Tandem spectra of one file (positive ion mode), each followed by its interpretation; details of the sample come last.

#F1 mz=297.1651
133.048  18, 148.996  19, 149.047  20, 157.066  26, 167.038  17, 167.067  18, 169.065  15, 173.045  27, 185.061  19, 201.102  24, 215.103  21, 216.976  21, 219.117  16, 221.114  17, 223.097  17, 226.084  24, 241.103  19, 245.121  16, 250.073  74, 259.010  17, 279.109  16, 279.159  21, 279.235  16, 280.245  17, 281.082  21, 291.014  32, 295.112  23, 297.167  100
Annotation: Precursor loses C4H8 to 241.103, C6H6 to 219.117. Formula: undetermined. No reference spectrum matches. Elutes at 2.6 min.

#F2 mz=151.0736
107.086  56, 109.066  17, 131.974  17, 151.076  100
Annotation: C9H11O2+; most likely C9H10O2 as [M+H]+. No structure assigned. A better scan would help confirm this. Estimated probability 0.88. Elutes at 3.9 min.
Assigned peaks: 151.076 C9H11O2+ (precursor) | 109.066 C7H9O+ (loss of C2H2O) | 107.086 C8H11+ (loss of CO2)
Structure candidates for C9H10O2 [M+H]+, most likely first: Hydrocinnamic acid, O=C(O)CCc1ccccc1, p=36% | 3-oxatricyclo[5.3.0.02,6]dec-4-en-8-one, O=C1CCC2C3OC=CC3C12, p=3% | not listed, p=61%

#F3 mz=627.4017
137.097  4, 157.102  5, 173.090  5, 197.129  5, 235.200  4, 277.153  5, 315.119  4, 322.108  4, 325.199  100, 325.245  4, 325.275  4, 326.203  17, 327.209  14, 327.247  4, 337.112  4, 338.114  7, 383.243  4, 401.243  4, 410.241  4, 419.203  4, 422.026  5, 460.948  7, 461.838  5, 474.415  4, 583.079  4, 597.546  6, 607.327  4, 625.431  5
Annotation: [2M+Na]+ of C16H30O5; best candidate, uncertain: dibutyl 2-butoxybutanedioate, CCCCOC(=O)CC(OCCCC)C(=O)OCCCC. Another ion of the same compound would help confirm this. Estimated probability 0.52. Elutes at 6.7 min.
Assigned peaks: 401.243 C17H37O10+ | 157.102 C12H13+

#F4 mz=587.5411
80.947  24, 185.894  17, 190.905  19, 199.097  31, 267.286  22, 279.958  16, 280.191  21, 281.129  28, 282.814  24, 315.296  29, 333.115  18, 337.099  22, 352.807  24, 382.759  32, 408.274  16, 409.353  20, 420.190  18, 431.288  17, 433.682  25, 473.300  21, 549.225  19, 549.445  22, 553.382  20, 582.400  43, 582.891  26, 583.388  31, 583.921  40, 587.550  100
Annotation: Ion formula probably C36H72N2NaO2+. Another ion of the same compound would help confirm this. Some main peaks are unassigned, so the spectrum may be mixed. Elutes at 8.5 min.

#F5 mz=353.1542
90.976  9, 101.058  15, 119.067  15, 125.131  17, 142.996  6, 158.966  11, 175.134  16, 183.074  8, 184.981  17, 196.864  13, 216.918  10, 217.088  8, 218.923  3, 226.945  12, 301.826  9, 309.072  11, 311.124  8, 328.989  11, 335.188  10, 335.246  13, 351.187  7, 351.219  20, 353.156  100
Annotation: Low-mass fragments fit 142.996 C5H3O5+, 125.131 C9H17+. Formula: undetermined. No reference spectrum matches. Elutes at 9.4 min.

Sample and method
Acquired on: maXis
Study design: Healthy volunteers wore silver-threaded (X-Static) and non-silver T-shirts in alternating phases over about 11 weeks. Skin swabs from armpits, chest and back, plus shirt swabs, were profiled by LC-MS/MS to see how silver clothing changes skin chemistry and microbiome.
Run type: blank
Method: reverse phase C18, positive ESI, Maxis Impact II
Dataset: Lululemon clothes study
Tags: clothes, beauty
